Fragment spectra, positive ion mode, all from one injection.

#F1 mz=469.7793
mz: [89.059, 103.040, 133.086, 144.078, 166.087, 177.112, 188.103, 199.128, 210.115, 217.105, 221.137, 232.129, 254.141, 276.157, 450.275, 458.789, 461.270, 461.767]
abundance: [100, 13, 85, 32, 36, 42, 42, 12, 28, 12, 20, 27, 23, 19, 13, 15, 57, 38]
Small ions: 133.086 C6H13O3+, 89.059 C4H9O2+. It comes off at 3.4 min.

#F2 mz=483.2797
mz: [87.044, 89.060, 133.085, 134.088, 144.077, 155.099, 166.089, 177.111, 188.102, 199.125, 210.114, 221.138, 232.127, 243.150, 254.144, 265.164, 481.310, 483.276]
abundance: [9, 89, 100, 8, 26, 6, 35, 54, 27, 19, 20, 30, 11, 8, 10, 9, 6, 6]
Small ions: 89.060 C4H9O2+, 87.044 C4H7O2+. It comes off at 3.4 min.

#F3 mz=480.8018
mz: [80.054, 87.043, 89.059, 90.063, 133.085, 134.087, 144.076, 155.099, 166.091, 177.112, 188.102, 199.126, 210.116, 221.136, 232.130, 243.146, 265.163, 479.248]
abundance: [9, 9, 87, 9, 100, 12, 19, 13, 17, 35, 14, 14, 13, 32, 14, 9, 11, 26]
Small ions: 144.076 C5H10N3O2+, 89.059 C4H9O2+, 87.043 C4H7O2+. It comes off at 3.4 min.

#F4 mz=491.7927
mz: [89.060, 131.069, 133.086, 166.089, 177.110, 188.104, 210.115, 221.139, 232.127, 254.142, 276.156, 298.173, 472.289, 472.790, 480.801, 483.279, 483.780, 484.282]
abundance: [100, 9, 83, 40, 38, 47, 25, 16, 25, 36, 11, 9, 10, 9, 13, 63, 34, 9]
Small ions: 133.086 C6H13O3+, 89.060 C4H9O2+. It comes off at 3.4 min.

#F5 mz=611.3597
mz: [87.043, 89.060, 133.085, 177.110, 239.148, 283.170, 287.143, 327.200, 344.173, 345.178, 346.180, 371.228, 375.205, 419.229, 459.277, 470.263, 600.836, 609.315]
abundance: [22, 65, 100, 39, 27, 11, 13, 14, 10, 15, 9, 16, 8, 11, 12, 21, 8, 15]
Small ions: 89.060 C4H9O2+, 87.043 C4H7O2+. It comes off at 3.4 min.

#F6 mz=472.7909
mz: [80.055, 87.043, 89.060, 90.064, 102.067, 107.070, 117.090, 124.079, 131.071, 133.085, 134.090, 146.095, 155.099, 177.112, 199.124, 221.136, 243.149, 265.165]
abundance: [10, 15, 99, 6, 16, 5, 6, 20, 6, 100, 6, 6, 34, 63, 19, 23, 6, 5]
Small ions: 107.070 C4H11O3+, 89.060 C4H9O2+, 87.043 C4H7O2+. It comes off at 3.4 min.

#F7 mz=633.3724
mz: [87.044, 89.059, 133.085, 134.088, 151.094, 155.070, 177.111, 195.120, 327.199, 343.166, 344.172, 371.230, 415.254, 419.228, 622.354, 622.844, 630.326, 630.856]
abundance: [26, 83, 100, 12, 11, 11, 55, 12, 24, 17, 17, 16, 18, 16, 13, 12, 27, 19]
[M+H]+ of C28H56O15; best candidate, uncertain: COC(=O)CCOCCOCCOCCOCCOCCOCCOCCOCCOCCOCCOCCOCCO. A better scan would help confirm this. It comes off at 3.4 min.
Structure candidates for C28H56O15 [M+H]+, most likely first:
COC(=O)CCOCCOCCOCCOCCOCCOCCOCCOCCOCCOCCOCCOCCO (0.54)
other (0.46)
Peaks:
415.254 = C18H39O10+
343.166 = C24H23O2+
327.199 = C14H31O8+
177.111 = C8H17O4+
155.070 = C8H11O3+
133.085 = C6H13O3+
89.059 = C4H9O2+
87.044 = C4H7O2+

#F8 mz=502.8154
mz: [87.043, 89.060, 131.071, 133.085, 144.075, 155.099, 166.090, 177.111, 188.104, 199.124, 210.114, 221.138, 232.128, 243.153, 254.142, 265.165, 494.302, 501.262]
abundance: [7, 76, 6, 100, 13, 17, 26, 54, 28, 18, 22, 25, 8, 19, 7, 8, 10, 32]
Small ions: 89.060 C4H9O2+, 87.043 C4H7O2+. It comes off at 3.5 min.

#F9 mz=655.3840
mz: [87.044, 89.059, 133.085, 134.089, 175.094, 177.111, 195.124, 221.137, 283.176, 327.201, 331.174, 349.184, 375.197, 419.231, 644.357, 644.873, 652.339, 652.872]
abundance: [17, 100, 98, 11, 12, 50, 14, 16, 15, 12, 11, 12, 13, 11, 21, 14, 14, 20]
Small ions: 89.059 C4H9O2+, 87.044 C4H7O2+. It comes off at 3.5 min.

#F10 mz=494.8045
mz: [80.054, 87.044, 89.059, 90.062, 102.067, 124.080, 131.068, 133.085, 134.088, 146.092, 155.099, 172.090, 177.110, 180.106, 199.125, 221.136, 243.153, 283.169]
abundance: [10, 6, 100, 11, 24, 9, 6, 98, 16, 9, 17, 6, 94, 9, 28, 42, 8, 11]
Small ions: 89.059 C4H9O2+, 87.044 C4H7O2+. It comes off at 3.5 min.

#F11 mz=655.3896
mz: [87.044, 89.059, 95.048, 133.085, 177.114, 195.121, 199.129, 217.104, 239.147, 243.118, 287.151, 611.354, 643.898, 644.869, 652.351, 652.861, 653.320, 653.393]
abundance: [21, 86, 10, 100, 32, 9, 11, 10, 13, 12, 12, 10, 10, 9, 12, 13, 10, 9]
Small ions: 89.059 C4H9O2+, 87.044 C4H7O2+. It comes off at 3.5 min.

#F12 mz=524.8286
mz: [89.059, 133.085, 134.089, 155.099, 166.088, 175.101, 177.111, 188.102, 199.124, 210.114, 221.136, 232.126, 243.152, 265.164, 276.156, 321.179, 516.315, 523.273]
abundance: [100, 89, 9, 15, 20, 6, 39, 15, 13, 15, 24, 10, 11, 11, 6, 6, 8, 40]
Small ions: 89.059 C4H9O2+. It comes off at 3.5 min.

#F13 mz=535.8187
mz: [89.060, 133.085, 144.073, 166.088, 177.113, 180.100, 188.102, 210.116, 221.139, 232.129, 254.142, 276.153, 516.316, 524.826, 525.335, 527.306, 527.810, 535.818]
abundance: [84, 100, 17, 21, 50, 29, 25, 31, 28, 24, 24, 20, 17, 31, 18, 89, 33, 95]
Small ions: 89.060 C4H9O2+. It comes off at 3.5 min.

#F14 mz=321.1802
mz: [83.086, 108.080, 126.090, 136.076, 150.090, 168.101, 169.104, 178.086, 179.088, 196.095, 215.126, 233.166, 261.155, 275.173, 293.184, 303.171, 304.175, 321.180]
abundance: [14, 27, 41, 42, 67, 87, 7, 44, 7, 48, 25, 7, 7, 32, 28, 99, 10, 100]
Ion C17H25N2O4+, likely [M+H]+ of C17H24N2O4; structure open. It comes off at 3.5 min.
Peaks:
321.180 = precursor
293.184 = C16H25N2O3+
275.173 = C16H23N2O2+
215.126 = C11H19O4+
196.095 = C10H14NO3+
178.086 = C10H12NO2+
168.101 = C9H14NO2+
150.090 = C9H12NO+
136.076 = C8H10NO+
126.090 = C7H12NO+
108.080 = C7H10N+
83.086 = C6H11+

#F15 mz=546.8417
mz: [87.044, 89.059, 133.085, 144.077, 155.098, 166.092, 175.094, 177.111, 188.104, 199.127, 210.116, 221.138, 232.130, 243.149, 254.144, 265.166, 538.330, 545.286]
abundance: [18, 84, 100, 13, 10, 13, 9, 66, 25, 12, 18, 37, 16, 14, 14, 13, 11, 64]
Small ions: 89.059 C4H9O2+, 87.044 C4H7O2+. It comes off at 3.5 min.

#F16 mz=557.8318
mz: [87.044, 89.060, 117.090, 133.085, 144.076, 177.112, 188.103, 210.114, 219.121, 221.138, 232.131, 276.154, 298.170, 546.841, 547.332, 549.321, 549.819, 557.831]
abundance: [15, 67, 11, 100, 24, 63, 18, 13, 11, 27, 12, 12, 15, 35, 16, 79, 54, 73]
Small ions: 144.076 C5H10N3O2+, 89.060 C4H9O2+, 87.044 C4H7O2+. It comes off at 3.5 min.

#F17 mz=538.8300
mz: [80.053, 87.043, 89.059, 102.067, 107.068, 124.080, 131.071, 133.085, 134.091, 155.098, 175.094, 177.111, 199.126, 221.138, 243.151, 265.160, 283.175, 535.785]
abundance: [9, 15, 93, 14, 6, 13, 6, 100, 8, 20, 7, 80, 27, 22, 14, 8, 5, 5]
Small ions: 131.071 C6H11O3+, 89.059 C4H9O2+, 87.043 C4H7O2+. It comes off at 3.5 min.

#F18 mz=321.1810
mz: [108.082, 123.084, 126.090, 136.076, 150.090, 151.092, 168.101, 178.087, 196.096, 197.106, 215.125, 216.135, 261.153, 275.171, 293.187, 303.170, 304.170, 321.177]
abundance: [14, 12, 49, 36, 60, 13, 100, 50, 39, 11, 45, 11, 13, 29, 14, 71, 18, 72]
Ion C17H25N2O4+, likely [M+H]+ of C17H24N2O4; structure open. It comes off at 3.5 min.
Peaks:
321.177 = precursor
303.170 = C17H23N2O3+
196.096 = C10H14NO3+
168.101 = C9H14NO2+
150.090 = C9H12NO+
136.076 = C8H10NO+
126.090 = C7H12NO+

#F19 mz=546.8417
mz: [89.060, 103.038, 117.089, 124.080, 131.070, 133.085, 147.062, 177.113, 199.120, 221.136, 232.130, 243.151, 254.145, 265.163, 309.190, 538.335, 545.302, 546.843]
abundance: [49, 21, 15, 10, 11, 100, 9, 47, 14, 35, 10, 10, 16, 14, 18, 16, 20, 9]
Small ions: 103.038 C4H7O3+, 89.060 C4H9O2+. It comes off at 3.6 min.

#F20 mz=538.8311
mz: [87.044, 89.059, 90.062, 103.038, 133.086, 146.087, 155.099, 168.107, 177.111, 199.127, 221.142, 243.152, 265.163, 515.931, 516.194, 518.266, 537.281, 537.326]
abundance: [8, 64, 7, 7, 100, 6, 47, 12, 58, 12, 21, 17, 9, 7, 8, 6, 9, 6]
Small ions: 103.038 C4H7O3+, 89.059 C4H9O2+, 87.044 C4H7O2+. It comes off at 3.6 min.

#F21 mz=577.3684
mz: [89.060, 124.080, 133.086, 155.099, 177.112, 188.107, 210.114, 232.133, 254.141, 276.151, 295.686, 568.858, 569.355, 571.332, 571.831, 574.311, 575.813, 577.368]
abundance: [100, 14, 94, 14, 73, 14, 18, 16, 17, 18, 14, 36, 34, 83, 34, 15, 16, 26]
Small ions: 133.086 C6H13O3+, 89.060 C4H9O2+. It comes off at 3.6 min.

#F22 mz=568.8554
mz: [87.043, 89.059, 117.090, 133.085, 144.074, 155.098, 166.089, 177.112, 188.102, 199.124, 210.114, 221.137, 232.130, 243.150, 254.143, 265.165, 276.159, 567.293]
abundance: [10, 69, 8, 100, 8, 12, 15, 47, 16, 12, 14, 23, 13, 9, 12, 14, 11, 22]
Small ions: 89.059 C4H9O2+, 87.043 C4H7O2+. It comes off at 3.6 min.

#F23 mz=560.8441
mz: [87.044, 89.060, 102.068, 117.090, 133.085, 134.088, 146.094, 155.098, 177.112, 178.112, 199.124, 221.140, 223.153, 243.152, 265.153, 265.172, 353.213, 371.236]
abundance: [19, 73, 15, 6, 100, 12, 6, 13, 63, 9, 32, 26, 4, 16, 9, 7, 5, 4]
Small ions: 89.060 C4H9O2+, 87.044 C4H7O2+. It comes off at 3.6 min.

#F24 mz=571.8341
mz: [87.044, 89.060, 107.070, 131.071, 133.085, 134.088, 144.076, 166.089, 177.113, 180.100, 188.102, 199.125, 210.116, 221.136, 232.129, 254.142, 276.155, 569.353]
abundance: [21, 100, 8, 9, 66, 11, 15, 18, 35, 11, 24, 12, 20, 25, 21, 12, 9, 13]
Small ions: 107.070 C4H11O3+, 89.060 C4H9O2+, 87.044 C4H7O2+. It comes off at 3.6 min.

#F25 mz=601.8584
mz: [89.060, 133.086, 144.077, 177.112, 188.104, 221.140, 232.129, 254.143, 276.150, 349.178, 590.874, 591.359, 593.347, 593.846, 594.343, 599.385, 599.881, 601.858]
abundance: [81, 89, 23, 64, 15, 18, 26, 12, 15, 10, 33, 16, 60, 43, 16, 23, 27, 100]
Small ions: 133.086 C6H13O3+, 89.060 C4H9O2+. It comes off at 3.6 min.

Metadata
Organism or sample type: Homo sapiens
Instrument: maXis impact HD
Method: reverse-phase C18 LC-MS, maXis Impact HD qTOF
Extract: 90% ethanol-water
Material: stool (fecal swab)
Study: American Gut Phase 1 - Metabolomics
